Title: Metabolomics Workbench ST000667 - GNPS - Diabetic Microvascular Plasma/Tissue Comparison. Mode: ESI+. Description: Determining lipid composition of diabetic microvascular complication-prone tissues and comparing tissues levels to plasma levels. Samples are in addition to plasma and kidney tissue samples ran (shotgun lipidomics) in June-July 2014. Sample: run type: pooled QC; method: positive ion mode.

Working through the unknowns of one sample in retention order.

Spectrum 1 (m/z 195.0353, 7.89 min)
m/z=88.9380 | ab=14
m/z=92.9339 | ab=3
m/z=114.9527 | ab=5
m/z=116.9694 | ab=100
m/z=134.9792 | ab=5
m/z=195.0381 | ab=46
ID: Reads as inorganic or metal-containing ion. (p = 0.80)

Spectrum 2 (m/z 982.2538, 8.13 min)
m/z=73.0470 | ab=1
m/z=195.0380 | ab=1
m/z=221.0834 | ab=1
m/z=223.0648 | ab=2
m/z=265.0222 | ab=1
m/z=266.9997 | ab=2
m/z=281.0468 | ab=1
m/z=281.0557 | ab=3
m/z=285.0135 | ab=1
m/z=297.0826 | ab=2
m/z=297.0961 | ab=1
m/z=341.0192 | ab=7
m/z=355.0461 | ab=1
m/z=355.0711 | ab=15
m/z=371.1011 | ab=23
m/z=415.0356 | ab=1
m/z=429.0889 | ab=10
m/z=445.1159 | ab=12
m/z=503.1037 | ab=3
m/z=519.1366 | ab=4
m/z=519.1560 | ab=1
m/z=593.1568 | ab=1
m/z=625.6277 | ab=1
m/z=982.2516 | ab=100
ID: Reads as siloxane background ion. (p = 0.95)

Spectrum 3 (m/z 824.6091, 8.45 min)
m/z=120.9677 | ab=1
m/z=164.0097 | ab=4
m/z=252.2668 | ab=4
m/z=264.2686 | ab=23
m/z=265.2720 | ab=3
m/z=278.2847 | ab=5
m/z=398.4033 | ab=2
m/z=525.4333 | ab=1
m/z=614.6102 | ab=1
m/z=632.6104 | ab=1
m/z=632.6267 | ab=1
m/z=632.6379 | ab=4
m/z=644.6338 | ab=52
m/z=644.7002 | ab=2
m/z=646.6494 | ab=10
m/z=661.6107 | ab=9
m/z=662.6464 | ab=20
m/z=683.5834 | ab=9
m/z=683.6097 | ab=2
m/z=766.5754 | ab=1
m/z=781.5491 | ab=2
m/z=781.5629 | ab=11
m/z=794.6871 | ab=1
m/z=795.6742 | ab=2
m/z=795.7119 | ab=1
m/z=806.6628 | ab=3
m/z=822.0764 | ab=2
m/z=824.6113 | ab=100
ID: Tentatively the lipid PE 42:4 (C47H86NO8P, [M+H]+). (p = 0.55).
Peak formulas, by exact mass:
  264.2686 C18H34N+
  278.2847 C19H36N+
  632.6379 C42H82NO2+
  644.6338 C43H82NO2+
  646.6494 C43H84NO2+
  662.6464 C43H84NO3+
  683.6097 C42H84O4P+
  781.5629 C44H80NO8P+•
  824.6113 C47H87NO8P+ precursor

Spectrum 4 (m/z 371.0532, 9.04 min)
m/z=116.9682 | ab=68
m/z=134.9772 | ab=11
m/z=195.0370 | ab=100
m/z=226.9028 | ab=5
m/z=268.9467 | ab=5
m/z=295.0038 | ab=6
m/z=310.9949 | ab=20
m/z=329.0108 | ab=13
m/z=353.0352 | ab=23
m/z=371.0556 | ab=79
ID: Reads as metal adduct ion. (p = 0.78)

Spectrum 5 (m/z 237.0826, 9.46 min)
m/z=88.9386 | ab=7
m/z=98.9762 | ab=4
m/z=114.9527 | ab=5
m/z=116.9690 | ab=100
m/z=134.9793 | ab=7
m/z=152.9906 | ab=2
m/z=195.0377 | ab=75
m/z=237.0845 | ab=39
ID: Probably not a sample metabolite as such: calcium adduct ion, CaC8H21O3S+. (p = 0.93)

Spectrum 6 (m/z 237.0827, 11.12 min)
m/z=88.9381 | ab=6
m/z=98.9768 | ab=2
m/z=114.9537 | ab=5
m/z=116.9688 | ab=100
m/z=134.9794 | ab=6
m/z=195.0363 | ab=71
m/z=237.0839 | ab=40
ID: Probably not a sample metabolite as such: calcium adduct ion, CaC8H21O3S+. (p = 0.93)

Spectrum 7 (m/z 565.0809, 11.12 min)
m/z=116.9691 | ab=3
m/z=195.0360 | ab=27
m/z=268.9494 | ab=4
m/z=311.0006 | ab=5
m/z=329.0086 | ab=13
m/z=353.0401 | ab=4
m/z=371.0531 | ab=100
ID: Ranked ion formulas (unconfirmed): C16H27N2O16P2+ 0.24.

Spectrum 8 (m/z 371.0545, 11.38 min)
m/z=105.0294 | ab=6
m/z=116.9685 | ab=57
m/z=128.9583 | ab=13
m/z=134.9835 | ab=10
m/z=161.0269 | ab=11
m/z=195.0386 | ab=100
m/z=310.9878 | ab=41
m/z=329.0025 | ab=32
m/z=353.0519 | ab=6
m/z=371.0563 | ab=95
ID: Reads as metal adduct ion. (p = 0.78)

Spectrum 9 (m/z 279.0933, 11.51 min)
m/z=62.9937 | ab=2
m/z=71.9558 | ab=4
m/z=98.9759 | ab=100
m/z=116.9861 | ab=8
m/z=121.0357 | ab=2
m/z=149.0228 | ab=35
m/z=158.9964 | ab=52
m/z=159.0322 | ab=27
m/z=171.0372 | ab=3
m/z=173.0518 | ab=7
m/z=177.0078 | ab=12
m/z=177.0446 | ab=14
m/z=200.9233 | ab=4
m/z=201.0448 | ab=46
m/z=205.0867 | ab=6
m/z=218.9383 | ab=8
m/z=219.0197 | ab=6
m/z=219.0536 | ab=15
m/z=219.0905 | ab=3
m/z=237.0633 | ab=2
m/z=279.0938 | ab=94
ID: The ion is C18H16OP+. Much of the strong signal is not assigned to this ion.

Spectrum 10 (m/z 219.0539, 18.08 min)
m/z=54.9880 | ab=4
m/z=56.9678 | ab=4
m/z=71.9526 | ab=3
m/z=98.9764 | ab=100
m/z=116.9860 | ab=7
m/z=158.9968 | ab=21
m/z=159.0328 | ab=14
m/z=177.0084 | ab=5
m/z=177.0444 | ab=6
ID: Reads as metal adduct ion. (p = 0.60)
